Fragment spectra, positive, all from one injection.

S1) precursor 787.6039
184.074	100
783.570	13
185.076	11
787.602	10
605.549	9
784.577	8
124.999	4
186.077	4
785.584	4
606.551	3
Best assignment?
Ion formula C44H85NO8P+; adduct and structure open. What was isolated is the M+1 isotope of that ion. (p = 0.91). It comes off at 14.1 min.

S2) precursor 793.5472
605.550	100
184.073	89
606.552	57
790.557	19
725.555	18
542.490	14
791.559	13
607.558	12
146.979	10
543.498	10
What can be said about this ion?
Tentative composition C44H78N2O8P+. This ion alone may not settle the call. (p = 0.51). It comes off at 14.1 min.
Peaks:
  m/z 542.490 C36H64NO2+

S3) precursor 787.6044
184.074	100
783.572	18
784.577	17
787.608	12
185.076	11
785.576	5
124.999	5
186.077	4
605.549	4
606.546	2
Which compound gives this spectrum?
Ion formula C44H85NO8P+; adduct and structure open. Class: Glycerophospholipids. What was isolated is the M+1 isotope of that ion. (p = 0.95). It comes off at 15.1 min.

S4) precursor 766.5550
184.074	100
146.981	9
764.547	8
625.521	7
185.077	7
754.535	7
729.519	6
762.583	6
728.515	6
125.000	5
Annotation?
Tentative composition C40H81NO10P+. This scan alone may not settle the call. (p = 0.72). It comes off at 15.5 min.
Peaks:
  m/z 625.521 C34H74O7P+

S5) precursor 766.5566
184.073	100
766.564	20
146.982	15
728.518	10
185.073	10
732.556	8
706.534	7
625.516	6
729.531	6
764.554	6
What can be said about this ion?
Likely formula C40H80NO10P ([M+H]+, ion C40H81NO10P+). Class: Glycerophospholipids. This scan alone may not settle the call. (p = 0.80). It comes off at 15.6 min.
Peaks:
  m/z 625.516 C34H74O7P+
  m/z 706.534 C38H77NO8P+ loss of C2H4O2
  m/z 766.564 C40H81NO10P+ (precursor)

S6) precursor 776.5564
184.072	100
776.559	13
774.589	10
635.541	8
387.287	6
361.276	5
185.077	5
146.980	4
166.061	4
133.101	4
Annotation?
Tentative composition C45H79NO7P+. (p = 0.64). It comes off at 15.6 min.
Peaks:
  m/z 387.287 C25H39O3+
  m/z 635.541 C43H71O3+
  m/z 776.559 C45H79NO7P+ (precursor)

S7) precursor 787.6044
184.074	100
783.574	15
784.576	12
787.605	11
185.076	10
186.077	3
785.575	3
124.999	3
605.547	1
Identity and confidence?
Ion formula C44H85NO8P+; adduct and structure open. Class: Glycerophospholipids. What was isolated is the M+1 isotope of that ion. (p = 0.92). It comes off at 15.7 min.

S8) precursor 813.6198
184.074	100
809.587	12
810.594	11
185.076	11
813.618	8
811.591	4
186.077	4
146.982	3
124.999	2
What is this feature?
Probably PC 38:3, C46H86NO8P, as [M+H]+. What was isolated is the M+1 isotope of that ion. (p = 0.77). It comes off at 15.8 min.

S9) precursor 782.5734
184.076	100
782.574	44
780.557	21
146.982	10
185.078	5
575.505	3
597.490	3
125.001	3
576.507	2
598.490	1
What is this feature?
Tentative composition C44H81NO8P+. Class: Glycerophospholipids. (p = 0.70). It comes off at 16.0 min.

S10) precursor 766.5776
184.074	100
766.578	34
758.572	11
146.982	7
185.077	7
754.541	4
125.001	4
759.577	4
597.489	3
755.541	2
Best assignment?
Tentative composition C44H81NO7P+. (p = 0.87). It comes off at 16.0 min.

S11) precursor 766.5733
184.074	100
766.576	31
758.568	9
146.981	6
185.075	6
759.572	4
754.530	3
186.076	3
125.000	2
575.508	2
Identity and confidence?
Tentative composition C44H81NO7P+. Class: Glycerophospholipids. (p = 0.87). It comes off at 16.0 min.

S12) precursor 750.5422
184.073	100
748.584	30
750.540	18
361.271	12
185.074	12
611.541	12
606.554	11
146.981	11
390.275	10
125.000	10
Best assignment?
Tentative composition C40H81NO7PS+. Class: Glycerophospholipids. (p = 0.62). It comes off at 16.0 min.
Peaks:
  m/z 606.554 C35H77NO4P+
  m/z 611.541 C38H75O3S+
  m/z 750.540 C40H81NO7PS+ (precursor)

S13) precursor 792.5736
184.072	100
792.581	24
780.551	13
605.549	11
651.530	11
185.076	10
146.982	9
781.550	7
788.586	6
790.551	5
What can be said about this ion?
Likely formula C42H82NO10P ([M+H]+, ion C42H83NO10P+). (p = 0.87). It comes off at 16.0 min.
Peaks:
  m/z 605.549 C39H73O4+
  m/z 651.530 C36H76O7P+
  m/z 792.581 C42H83NO10P+ (precursor)

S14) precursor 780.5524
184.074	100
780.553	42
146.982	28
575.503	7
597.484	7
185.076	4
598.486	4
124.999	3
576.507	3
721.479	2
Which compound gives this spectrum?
Tentative composition C42H80NNaO8P+. Class: Glycerophospholipids. (p = 0.62). It comes off at 16.1 min.

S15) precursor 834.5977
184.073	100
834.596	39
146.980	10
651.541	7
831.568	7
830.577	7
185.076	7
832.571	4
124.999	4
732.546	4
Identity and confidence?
Probably PC 40:6, C48H84NO8P, as [M+H]+. (p = 0.78). It comes off at 16.1 min.

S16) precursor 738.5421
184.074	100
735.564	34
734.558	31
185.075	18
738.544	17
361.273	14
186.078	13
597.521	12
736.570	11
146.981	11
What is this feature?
Tentative composition C42H77NO7P+. Class: Glycerophospholipids. (p = 0.69). It comes off at 16.1 min.
Peaks:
  m/z 361.273 C23H37O3+
  m/z 597.521 C40H69O3+
  m/z 738.544 C42H77NO7P+ (precursor)

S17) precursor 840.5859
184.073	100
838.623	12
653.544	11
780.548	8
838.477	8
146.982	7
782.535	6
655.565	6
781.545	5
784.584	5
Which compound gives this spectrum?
Tentative composition C50H83NO7P+. (p = 0.85). It comes off at 16.2 min.
Peaks:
  m/z 655.565 C43H75O4+
  m/z 781.545 C48H78O6P+ loss of C2H5NO

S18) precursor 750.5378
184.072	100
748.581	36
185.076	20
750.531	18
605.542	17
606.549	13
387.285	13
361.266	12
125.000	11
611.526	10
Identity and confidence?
Tentative composition C43H77NO7P+. This scan alone may not settle the call. (p = 0.67). It comes off at 16.3 min.

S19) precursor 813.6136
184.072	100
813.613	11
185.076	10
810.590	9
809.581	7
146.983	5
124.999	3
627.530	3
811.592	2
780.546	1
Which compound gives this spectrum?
Likely formula C45H82NO8P ([M+NH4]+, ion C45H86N2O8P+). (p = 0.84). It comes off at 16.3 min.

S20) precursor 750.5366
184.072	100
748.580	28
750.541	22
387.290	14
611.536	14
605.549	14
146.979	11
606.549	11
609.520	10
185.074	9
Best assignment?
Tentative composition C43H77NO7P+. This scan alone may not settle the call. (p = 0.68). It comes off at 16.3 min.
Peaks:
  m/z 387.290 C25H39O3+
  m/z 605.549 C39H73O4+
  m/z 611.536 C41H71O3+
  m/z 750.541 C43H77NO7P+ (precursor)

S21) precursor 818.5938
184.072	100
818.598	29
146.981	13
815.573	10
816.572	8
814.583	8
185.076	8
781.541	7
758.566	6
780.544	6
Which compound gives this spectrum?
Probably PC 36:2;O2, C44H84NO10P, as [M+H]+. (p = 0.76). It comes off at 16.4 min.
Peaks:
  m/z 758.566 C42H81NO8P+ loss of C2H4O2
  m/z 818.598 C44H85NO10P+ (precursor)

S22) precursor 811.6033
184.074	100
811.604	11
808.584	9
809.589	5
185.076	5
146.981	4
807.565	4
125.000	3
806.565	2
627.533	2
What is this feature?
Probably PC 38:4, C46H84NO8P, as [M+H]+. What was isolated is the M+1 isotope of that ion. (p = 0.88). It comes off at 16.6 min.

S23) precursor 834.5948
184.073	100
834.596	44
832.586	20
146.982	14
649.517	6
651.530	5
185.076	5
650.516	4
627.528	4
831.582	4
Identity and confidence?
Tentative composition C46H86NNaO8P+. This ion alone may not settle the call. (p = 0.81). It comes off at 16.6 min.

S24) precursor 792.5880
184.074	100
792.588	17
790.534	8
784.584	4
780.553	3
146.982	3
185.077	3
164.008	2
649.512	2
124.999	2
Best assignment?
Likely formula C46H82NO7P ([M+H]+, ion C46H83NO7P+). Class: Glycerophospholipids. (p = 0.95). It comes off at 16.6 min.

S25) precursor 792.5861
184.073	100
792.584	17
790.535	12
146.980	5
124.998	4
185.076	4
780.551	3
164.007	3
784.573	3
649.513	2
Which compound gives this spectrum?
Probably PC O-38:6, C46H82NO7P, as [M+H]+. (p = 0.82). It comes off at 16.7 min.

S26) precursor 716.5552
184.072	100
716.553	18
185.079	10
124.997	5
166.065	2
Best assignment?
Ion formula C40H79NO7P+; adduct and structure open. Class: Glycerophospholipids. (p = 0.97). It comes off at 16.7 min.

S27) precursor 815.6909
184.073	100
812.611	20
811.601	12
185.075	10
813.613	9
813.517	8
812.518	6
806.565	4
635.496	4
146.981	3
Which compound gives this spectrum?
A weak lead: SM 42:2;O2, C47H93N2O6P, [M+H]+. What was isolated is the M+2 isotope of that ion. (p = 0.65). It comes off at 16.7 min.

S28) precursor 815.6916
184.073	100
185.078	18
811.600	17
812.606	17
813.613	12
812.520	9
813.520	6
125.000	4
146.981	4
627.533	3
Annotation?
A weak lead: SM 42:2;O2, C47H93N2O6P, [M+H]+. What was isolated is the M+2 isotope of that ion. (p = 0.61). It comes off at 16.7 min.

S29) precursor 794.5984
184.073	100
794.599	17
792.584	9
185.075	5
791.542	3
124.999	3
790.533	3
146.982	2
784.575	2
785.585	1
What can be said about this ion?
Likely formula C46H84NO7P ([M+H]+, ion C46H85NO7P+). (p = 0.82). It comes off at 16.7 min.

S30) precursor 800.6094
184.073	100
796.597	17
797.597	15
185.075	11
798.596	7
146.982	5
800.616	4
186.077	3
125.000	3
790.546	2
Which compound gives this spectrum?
Likely formula C45H86NO8P ([M+H]+, ion C45H87NO8P+). Class: Glycerophospholipids. (p = 0.84). It comes off at 16.7 min.

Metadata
Species: Homo sapiens
Mass spectrometer: maXis
Clinical group: cystic fibrosis
Extract: ethyl acetate:methanol:water 2:2:1
Material: lung tissue
Dataset: Cystic Fibrosis Human lung tissue
